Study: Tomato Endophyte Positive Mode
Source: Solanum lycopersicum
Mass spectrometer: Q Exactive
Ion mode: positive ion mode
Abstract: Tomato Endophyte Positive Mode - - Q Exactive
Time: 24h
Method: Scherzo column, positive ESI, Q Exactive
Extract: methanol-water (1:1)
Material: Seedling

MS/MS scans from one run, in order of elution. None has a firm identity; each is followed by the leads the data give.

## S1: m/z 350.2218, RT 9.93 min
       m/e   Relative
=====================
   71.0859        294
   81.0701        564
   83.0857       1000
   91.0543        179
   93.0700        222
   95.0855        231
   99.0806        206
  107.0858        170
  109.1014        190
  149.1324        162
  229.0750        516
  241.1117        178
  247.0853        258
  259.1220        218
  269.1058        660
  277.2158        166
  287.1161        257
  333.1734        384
Low-mass fragments fit 149.1324 C11H17+, 109.1014 C8H13+, 107.0858 C8H11+, 99.0806 C6H11O+, 95.0855 C7H11+, 93.0700 C7H9+, 91.0543 C7H7+, 83.0857 C6H11+, 81.0701 C6H9+, 71.0859 C5H11+.

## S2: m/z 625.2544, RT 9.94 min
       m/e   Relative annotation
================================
  121.0649        320   C8H9O+
  137.0598         67  C8H9O2+
  164.0707         55 C9H10NO2+
  201.0547        170 C12H9O3+
  205.0650         57  C15H9O+
  233.0599        115 C16H9O2+
  237.0910         80 C16H13O2+
  250.0624         78
  265.0857        203 C17H13O3+
  278.0572         52
  292.0728        176 C18H12O4+•
  293.0803        260 C18H13O4+
  307.0959        477 C19H15O4+
  308.0674        124 C18H12O5+•
  323.0913        111 C19H15O5+
  325.1070       1000 C19H17O5+
  351.0867        594 C20H15O6+
  462.1913        247 C27H28NO6+
Tentatively Grossamide or its isomer, COc1cc(C2Oc3c(OC)cc(C=CC(=O)NCCc4ccc(O)cc4)cc3C2C(=O)NCCc2ccc(O)cc2)ccc1O (C36H36N2O8, [M+H]+).
Chance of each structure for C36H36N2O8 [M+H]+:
- Grossamide or its isomer, COc1cc(C2Oc3c(OC)cc(C=CC(=O)NCCc4ccc(O)cc4)cc3C2C(=O)NCCc2ccc(O)cc2)ccc1O 54%
- COc1cc(C=C(C(=O)NCCc2ccc(O)cc2)C(=Cc2ccc(O)c(OC)c2)C(=O)NCCc2ccc(O)cc2)ccc1O 3%
- other 43%

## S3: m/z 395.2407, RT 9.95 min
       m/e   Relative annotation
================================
   81.0336         32   C5H5O+
   81.0701         47    C6H9+
   93.0699         32    C7H9+
   95.0857         30   C7H11+
  105.0701         24    C8H9+
  107.0853         24   C8H11+
  119.0860         19   C9H11+
  121.1015         20   C9H13+
  123.0806         20  C8H11O+
  123.1172         22   C9H15+
  133.1014         17  C10H13+
  147.1168         29  C11H15+
  223.1307         20 C11H20NaO3+
  267.1202        137 C12H20NaO5+
  309.1683         17 C15H26NaO5+ (loss of C5H10O)
  349.2000         16 C18H30NaO5+ (loss of C2H6O)
  377.1932         25
  395.2423       1000 C20H36NaO6+ (precursor)
Best ion formula, uncertain: C20H36NaO6+.

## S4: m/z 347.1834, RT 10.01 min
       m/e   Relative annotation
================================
   79.0543         13    C6H7+
   81.0699         17    C6H9+
   91.0541         16    C7H7+
   93.0699         16    C7H9+
   95.0854         12   C7H11+
  105.0700        118    C8H9+
  106.0733         32
  107.0856         14   C8H11+
  109.0648         12   C7H9O+
  109.1013         15   C8H13+
  119.0857         17   C9H11+
  133.0648        135   C9H9O+
  134.0679         35
  135.0804         30  C9H11O+
  212.2373         71
  213.2410         34
  329.1733         23 C18H26NaO4+ (loss of H2O)
  347.1833       1000 C18H28NaO5+ (precursor)
Best ion formula, uncertain: C18H28NaO5+. Another ion of the same compound would help confirm this.

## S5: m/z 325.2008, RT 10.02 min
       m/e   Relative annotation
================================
   79.0545        301    C6H7+
   81.0701        365    C6H9+
   91.0543        260    C7H7+
   93.0700        389    C7H9+
   95.0492        229   C6H7O+
   95.0856       1000   C7H11+
  107.0856        317   C8H11+
  109.0648        237   C7H9O+
  109.1012        238   C8H13+
  119.0856        253   C9H11+
  121.0649        333   C8H9O+
  121.1012        302   C9H13+
  123.0804        255  C8H11O+
  135.0805        235  C9H11O+
  145.1015        235  C11H13+
  261.1851        239 C17H25O2+ (loss of CH2O2 + H2O)
  289.1796        506 C18H25O3+ (loss of 2 H2O)
  307.1895        332 C18H27O4+ (loss of H2O)
Ion formula C18H29O5+; adduct and structure open. A better scan would help confirm this.

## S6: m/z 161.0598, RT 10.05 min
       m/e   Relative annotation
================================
   91.0542         41 C7H7+ (loss of C3H2O2)
  101.9499         42
  105.0699         45 C8H9+ (loss of C2O2)
  114.9564         10
  115.0543        545 C9H7+ (loss of CH2O2)
  117.0699        339 C9H9+ (loss of CO2)
  119.0854         24
  119.9605         24
  133.0648        127 C9H9O+ (loss of CO)
  133.1011         18
  137.9710         34
  143.0492       1000 C10H7O+ (loss of H2O)
  161.0598        518 C10H9O2+ (precursor)
Likely formula C10H8O2 ([M+H]+, ion C10H9O2+).

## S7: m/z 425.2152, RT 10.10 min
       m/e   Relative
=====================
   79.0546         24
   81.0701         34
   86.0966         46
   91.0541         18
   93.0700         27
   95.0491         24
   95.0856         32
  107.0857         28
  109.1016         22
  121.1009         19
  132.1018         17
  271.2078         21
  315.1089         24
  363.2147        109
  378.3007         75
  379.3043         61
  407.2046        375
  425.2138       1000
Formula candidates: C21H30N4NaO4+ (score 0.21, explains 83%). Mass differences fit H2O to 407.2046. Low-mass fragments fit 109.1016 C8H13+, 107.0857 C8H11+, 95.0856 C7H11+, 95.0491 C6H7O+, 93.0700 C7H9+, 86.0966 C5H12N+, 81.0701 C6H9+, 79.0546 C6H7+.

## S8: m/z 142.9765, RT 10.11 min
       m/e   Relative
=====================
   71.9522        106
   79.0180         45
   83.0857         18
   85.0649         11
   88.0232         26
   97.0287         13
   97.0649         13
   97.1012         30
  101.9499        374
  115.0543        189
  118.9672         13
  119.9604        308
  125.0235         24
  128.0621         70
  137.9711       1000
Reads as inorganic or metal-containing ion.
